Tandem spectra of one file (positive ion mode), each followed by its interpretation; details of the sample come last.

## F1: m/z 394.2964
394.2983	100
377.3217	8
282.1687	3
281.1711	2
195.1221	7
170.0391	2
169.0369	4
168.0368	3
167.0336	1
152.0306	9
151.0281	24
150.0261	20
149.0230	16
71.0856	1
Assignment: Fragments with one fitting formula: 71.0856 C5H11+. RT = 3.9 min

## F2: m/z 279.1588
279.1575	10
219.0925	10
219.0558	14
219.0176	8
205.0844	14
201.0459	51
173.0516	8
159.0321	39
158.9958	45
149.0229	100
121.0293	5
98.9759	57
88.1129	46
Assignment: Probably not a sample metabolite as such: calcium adduct ion, CaC10H27N2O4+. RT = 3.9 min

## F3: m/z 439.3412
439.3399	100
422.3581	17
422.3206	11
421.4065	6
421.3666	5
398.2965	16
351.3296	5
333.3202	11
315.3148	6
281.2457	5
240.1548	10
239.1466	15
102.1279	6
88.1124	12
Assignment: Composition C26H47O5+; not identified further. A better scan would help confirm this. RT = 4.0 min

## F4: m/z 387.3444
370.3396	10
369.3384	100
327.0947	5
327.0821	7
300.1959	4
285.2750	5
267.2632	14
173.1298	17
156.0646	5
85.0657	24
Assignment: C23H47O4+; most likely C23H46O4 as [M+H]+. No structure assigned. A better scan would help confirm this. RT = 4.0 min.
Fragment ions: 369.3384 C23H45O3+ | 85.0657 C5H9O+

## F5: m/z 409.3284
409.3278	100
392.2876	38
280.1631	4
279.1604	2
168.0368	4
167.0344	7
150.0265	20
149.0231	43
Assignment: Composition C23H46NaO4+; not identified further. This ion alone may not settle the call. RT = 4.0 min

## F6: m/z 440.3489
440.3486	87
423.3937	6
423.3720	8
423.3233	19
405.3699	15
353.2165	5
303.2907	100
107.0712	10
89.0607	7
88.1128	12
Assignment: Precursor loses NH3 to 423.3233. Formula candidates: C24H46N3O4+ 0.93. The first would be C24H45N3O4 as [M+H]+. Assuming C24H46N3O4+: assigned ions: 423.3233 C24H43N2O4+, 303.2907 C18H39O3+, 107.0712 C4H11O3+, 88.1128 C5H14N+. RT = 4.0 min

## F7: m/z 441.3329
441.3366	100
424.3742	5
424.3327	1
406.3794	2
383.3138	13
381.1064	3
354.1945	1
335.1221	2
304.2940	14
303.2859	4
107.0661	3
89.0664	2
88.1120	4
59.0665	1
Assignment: Composition C27H46NaO3+; not identified further. This ion alone may not settle the call. RT = 4.0 min

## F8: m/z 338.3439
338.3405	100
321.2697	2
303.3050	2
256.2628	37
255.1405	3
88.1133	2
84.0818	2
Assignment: Tentative composition C22H44NO+. A better scan would help confirm this. RT = 4.1 min.
Fragment ions: 338.3405 C22H44NO+ (precursor) | 303.3050 C22H39+ | 256.2628 C16H34NO+ | 84.0818 C5H10N+

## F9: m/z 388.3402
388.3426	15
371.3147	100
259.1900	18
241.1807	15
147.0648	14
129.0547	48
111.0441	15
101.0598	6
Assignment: Likely Di(2-ethylhexyl) adipate, CCCCC(CC)COC(=O)CCCCC(=O)OCC(CC)CCCC (C22H42O4, [M+NH4]+). Class: Fatty Acyls. RT = 4.2 min.
Fragment ions: 388.3426 C22H46NO4+ (precursor) | 371.3147 C22H43O4+ | 259.1900 C14H27O4+ | 147.0648 C6H11O4+ | 129.0547 C6H9O3+ | 111.0441 C6H7O2+ | 101.0598 C5H9O2+
Possible structures for C22H42O4 [M+NH4]+ (probability): Di(2-ethylhexyl) adipate, CCCCC(CC)COC(=O)CCCCC(=O)OCC(CC)CCCC, p=0.85 | Dioctyl adipate, CCCCCCCCOC(=O)CCCCC(=O)OCCCCCCCC, p=0.07 | not listed, p=0.08

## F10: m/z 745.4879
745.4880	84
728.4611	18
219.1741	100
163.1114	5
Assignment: [M+NH4]+ of C44H61N3O6; best candidate, uncertain: CC(C)(C)c1cc(Cn2c(=O)n(Cc3cc(C(C)(C)C)c(O)c(C(C)(C)C)c3)c(=O)n(Cc3cc(C(C)(C)C)c(O)c(C(C)(C)C)c3)c2=O)ccc1O. Class: Benzene and substituted derivatives. RT = 4.2 min.
Fragment ions: 745.4880 C44H65N4O6+ (precursor) | 728.4611 C44H62N3O6+ | 219.1741 C15H23O+ | 163.1114 C11H15O+
Possible structures for C44H61N3O6 [M+NH4]+ (probability): CC(C)(C)c1cc(Cn2c(=O)n(Cc3cc(C(C)(C)C)c(O)c(C(C)(C)C)c3)c(=O)n(Cc3cc(C(C)(C)C)c(O)c(C(C)(C)C)c3)c2=O)ccc1O, p=0.67 | not listed, p=0.33

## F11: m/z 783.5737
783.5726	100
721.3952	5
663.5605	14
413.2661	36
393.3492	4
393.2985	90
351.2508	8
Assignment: C46H80NaO8+; most likely C46H80O8 as [M+Na]+. No structure assigned. RT = 4.2 min.
Fragment ions: 783.5726 C46H80NaO8+ (precursor) | 663.5605 C41H75O6+

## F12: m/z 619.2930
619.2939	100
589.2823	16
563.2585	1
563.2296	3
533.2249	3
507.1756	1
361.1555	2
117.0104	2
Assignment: Precursor loses CH2O to 589.2823, C4H8 to 563.2296. RT = 4.2 min

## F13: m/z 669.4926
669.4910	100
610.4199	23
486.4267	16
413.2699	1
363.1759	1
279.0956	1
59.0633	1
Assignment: Tentatively the lipid SM 30:1;O2 (C35H71N2O6P, [M+Na]+). RT = 4.3 min.
Fragment ions: 669.4910 C35H71N2NaO6P+ (precursor) | 610.4199 C32H62NNaO6P+ | 486.4267 C30H57NNaO2+

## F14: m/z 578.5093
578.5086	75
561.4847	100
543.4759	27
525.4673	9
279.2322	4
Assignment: Precursor loses NH3 to 561.4847. Formula candidates: C31H68N3O6+ 0.12. RT = 4.4 min

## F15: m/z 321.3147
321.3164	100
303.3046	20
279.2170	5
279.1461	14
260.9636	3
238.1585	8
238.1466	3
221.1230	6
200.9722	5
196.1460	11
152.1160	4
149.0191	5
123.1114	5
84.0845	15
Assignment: Composition C22H41O+; not identified further. A better scan would help confirm this. RT = 4.5 min

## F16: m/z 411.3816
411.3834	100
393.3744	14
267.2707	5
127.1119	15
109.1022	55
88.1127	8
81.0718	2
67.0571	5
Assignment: Tentative composition C26H51O3+. A better scan would help confirm this. RT = 4.5 min.
Fragment ions: 411.3834 C26H51O3+ (precursor) | 393.3744 C26H49O2+ | 127.1119 C8H15O+ | 109.1022 C8H13+

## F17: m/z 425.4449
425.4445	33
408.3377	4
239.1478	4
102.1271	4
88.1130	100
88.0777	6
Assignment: Fragments with one fitting formula: 88.1130 C5H14N+. Formula candidates: C27H57N2O+ 0.20. RT = 4.5 min

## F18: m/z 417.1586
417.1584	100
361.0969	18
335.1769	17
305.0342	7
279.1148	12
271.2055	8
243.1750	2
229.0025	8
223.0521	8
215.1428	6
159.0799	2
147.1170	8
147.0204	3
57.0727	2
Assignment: [M+H]+ of C19H30O6P2; best candidate, uncertain: CC(C)(C)c1ccc(OP2OCC3(COP(O)OC3)CO2)c(C(C)(C)C)c1. RT = 4.5 min.
Fragment ions: 417.1584 C19H31O6P2+ (precursor) | 361.0969 C15H23O6P2+ | 335.1769 C19H28O3P+ | 305.0342 C11H15O6P2+ | 279.1148 C15H20O3P+ | 243.1750 C17H23O+ | 229.0025 C5H11O6P2+ | 223.0521 C11H12O3P+ | 215.1428 C15H19O+ | 159.0799 C11H11O+ | 147.1170 C11H15+ | 147.0204 C5H8O3P+
Possible structures for C19H30O6P2 [M+H]+ (probability): CC(C)(C)c1ccc(OP2OCC3(COP(O)OC3)CO2)c(C(C)(C)C)c1, p=0.53 | not listed, p=0.47

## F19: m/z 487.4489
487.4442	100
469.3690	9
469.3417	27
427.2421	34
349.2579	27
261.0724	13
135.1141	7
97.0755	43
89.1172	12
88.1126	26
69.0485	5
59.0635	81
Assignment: Fragments with one fitting formula: 97.0755 C5H9N2+, 88.1126 C5H14N+. RT = 4.6 min

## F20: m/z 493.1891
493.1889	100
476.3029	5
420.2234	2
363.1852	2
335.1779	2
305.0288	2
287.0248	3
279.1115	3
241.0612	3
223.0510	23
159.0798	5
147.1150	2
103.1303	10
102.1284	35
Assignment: C25H35O6P2+; most likely C25H34O6P2 as [M+H]+. No structure assigned. RT = 4.6 min

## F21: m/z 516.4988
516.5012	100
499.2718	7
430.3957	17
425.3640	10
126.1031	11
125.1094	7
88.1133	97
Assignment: Tentative composition C31H66NO4+. A better scan would help confirm this. RT = 4.6 min

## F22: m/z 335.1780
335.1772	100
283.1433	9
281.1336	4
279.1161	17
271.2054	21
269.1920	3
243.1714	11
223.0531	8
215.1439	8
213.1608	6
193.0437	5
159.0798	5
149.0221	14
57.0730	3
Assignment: Tentative composition C19H28O3P+. May be an in-source fragment. RT = 4.6 min

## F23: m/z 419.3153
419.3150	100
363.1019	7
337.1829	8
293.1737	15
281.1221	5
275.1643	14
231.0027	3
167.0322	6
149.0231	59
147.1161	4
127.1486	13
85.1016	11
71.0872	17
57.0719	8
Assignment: C26H43O4+; most likely C26H42O4 as [M+H]+. No structure assigned. Class: Benzene and substituted derivatives. A better scan would help confirm this. RT = 4.6 min.
Fragment ions: 419.3150 C26H43O4+ (precursor) | 293.1737 C17H25O4+ | 275.1643 C17H23O3+ | 149.0231 C8H5O3+ | 147.1161 C11H15+ | 127.1486 C9H19+ | 85.1016 C6H13+
Possible structures for C26H42O4 [M+H]+ (probability): Diisononyl phthalate, CC(C)CCCCCCOC(=O)c1ccccc1C(=O)OCCCCCCC(C)C, p=0.25 | Bis(3,5,5-trimethylhexyl) phthalate, CC(CCOC(=O)c1ccccc1C(=O)OCCC(C)CC(C)(C)C)CC(C)(C)C, p=0.06 | bis(4,6-dimethylheptyl) benzene-1,2-dicarboxylate, CC(C)CC(C)CCCOC(=O)c1ccccc1C(=O)OCCCC(C)CC(C)C, p=0.04 | bis(4,5-dimethylheptyl) benzene-1,2-dicarboxylate, CCC(C)C(C)CCCOC(=O)c1ccccc1C(=O)OCCCC(C)C(C)CC, p=0.03 | not listed, p=0.62

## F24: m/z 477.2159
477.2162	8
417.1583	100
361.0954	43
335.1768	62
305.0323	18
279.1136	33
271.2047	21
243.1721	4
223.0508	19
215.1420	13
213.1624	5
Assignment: Formula candidates: C31H29N2O3+ 0.09. RT = 4.6 min

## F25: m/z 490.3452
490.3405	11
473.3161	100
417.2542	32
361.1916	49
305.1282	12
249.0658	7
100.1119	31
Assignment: Tentative composition C29H49NO3P+. RT = 4.6 min.
Fragment ions: 490.3405 C29H49NO3P+ (precursor) | 473.3161 C29H46O3P+ | 417.2542 C25H38O3P+ | 361.1916 C21H30O3P+ | 305.1282 C17H22O3P+ | 249.0658 C13H14O3P+

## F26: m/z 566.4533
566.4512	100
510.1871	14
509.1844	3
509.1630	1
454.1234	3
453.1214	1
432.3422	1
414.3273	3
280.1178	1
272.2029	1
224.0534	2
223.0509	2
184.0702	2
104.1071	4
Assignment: Tentative composition C30H65NO6P+. RT = 4.6 min

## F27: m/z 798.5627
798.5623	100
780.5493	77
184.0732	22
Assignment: C44H81NO9P+; most likely C44H80NO9P as [M+H]+. No structure assigned. Class: Glycerophospholipids. RT = 4.7 min.
Fragment ions: 798.5623 C44H81NO9P+ (precursor) | 780.5493 C44H79NO8P+ | 184.0732 C5H15NO4P+

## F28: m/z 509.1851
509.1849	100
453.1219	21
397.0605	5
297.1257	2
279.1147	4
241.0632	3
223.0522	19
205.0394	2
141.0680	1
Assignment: Reads as metal adduct ion. RT = 4.7 min

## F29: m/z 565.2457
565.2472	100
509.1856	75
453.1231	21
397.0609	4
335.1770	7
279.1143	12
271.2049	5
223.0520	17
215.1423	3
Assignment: Tentative composition C29H43O7P2+. RT = 4.7 min.
Fragment ions: 565.2472 C29H43O7P2+ (precursor) | 509.1856 C25H35O7P2+ | 453.1231 C21H27O7P2+ | 397.0609 C17H19O7P2+ | 279.1143 C15H20O3P+ | 271.2049 C19H27O+ | 223.0520 C11H12O3P+ | 215.1423 C15H19O+

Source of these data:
Organism or sample type: Homo sapiens
Sample: treatment: rest; material: plasma; clinical group: healthy control; method: reversed-phase LC-MS, positive mode, QTOF
Project: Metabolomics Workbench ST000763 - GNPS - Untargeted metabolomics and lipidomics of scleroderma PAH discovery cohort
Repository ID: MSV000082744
